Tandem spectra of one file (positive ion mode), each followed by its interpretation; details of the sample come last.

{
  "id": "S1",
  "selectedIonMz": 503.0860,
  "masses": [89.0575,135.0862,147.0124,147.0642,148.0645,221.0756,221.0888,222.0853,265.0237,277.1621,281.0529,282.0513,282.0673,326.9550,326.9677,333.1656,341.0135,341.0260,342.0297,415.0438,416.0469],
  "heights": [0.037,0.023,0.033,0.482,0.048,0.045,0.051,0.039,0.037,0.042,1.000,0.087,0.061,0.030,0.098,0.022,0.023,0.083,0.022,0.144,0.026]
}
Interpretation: Likely siloxane background ion. Retention time: 877 s.

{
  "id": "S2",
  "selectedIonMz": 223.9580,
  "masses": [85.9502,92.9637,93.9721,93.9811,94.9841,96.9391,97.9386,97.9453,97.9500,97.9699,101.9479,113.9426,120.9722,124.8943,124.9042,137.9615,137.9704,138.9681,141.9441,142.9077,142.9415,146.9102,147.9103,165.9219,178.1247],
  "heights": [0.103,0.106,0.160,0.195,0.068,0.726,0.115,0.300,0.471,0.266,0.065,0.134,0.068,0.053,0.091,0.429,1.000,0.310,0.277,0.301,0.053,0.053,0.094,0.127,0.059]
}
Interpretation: Likely inorganic or metal-containing ion. Retention time: 1017 s.

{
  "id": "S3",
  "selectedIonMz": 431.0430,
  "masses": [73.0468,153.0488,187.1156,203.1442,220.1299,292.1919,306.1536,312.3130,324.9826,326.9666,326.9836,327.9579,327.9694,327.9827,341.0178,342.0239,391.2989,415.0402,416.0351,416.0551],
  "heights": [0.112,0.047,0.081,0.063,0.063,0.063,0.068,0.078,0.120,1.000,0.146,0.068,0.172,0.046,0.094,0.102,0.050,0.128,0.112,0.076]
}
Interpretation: Likely inorganic or metal-containing ion. This scan alone may not settle the call. Retention time: 878 s.

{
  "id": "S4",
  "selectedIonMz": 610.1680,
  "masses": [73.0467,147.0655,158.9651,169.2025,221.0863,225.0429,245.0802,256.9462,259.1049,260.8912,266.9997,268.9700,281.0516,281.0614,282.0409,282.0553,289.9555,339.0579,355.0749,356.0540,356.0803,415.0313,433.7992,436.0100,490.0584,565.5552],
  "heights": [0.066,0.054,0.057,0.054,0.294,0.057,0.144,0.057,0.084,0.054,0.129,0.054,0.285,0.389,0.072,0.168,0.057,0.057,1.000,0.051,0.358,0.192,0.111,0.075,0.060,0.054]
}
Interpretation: Likely siloxane background ion. This scan alone may not settle the call. Retention time: 958 s.

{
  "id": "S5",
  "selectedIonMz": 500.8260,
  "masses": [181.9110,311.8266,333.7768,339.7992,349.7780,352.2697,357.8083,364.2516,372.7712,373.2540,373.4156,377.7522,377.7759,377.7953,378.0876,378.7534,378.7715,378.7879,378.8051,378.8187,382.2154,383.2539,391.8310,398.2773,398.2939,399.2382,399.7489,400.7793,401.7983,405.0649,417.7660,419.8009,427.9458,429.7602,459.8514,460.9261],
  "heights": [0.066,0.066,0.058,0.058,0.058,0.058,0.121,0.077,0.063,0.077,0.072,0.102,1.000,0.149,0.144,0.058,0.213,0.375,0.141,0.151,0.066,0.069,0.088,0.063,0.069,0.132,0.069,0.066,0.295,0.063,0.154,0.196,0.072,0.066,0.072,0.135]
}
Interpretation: Likely inorganic or metal-containing ion. Retention time: 995 s.

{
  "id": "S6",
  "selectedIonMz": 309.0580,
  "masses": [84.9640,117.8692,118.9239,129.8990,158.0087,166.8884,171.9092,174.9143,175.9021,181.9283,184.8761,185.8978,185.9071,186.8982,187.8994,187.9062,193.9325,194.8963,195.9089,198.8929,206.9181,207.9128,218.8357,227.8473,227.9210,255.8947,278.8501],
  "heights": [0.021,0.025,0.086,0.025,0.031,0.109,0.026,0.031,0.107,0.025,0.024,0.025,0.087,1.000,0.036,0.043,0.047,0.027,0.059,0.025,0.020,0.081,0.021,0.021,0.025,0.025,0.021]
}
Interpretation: Likely inorganic or metal-containing ion. Retention time: 994 s.

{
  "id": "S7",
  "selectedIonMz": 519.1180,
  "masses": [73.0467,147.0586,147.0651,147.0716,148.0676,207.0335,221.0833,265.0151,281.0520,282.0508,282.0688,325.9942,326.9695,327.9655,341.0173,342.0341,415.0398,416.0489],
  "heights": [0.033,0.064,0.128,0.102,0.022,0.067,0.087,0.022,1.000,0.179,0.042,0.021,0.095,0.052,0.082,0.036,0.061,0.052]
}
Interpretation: Likely siloxane background ion. Retention time: 877 s.

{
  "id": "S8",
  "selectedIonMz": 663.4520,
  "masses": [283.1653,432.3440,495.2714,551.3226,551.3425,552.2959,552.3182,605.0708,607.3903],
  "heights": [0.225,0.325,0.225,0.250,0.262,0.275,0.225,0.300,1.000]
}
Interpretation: Ion formula probably C42H64O4P+. Retention time: 984 s.

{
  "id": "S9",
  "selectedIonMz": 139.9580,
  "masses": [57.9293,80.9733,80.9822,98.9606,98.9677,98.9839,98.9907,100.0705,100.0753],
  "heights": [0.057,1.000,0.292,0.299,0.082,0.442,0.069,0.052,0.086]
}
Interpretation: Likely inorganic or metal-containing ion. Retention time: 997 s.

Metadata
Source given for the study: cover crops
Study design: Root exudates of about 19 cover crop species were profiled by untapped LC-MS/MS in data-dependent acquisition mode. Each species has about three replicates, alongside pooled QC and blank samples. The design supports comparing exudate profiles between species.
Preparation in this study: Root exudates analyzed by UPLC coupled to Xevo G2-XS Q-TOF mass spectrometer in fast DDA mode.
Material: root exudate
Dataset: CoverCrop RootExudates LCMS/MS DDA
Accession: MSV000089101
